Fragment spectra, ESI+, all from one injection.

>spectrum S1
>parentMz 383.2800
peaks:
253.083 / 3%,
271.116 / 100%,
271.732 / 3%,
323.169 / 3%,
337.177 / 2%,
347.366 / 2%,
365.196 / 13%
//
Ion formula probably C22H39O5+. This scan alone may not settle the call. Much of the strong signal is not assigned to this ion. RT = 384 s

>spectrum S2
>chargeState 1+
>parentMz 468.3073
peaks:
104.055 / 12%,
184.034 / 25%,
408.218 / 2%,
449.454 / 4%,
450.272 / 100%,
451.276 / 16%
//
Ion formula probably C22H47NO7P+. This scan alone may not settle the call. RT = 386 s

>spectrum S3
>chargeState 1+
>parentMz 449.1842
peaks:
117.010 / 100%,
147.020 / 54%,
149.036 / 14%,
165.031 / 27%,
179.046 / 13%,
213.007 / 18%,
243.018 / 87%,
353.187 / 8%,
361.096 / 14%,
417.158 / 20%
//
Ion formula probably C20H35O7P2+. RT = 389 s.
Peak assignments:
  147.020 C5H8O3P+
  149.036 C5H10O3P+
  165.031 C5H10O4P+
  179.046 C6H12O4P+
  213.007 C5H11O5P2+
  243.018 C6H13O6P2+
  353.187 C19H30O4P+
  361.096 C15H23O6P2+
  417.158 C19H31O6P2+

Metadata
Instrument: LTQ Velos ETD
Run type: pooled QC
Method: LC-MS/MS lipidomics, positive mode
Title: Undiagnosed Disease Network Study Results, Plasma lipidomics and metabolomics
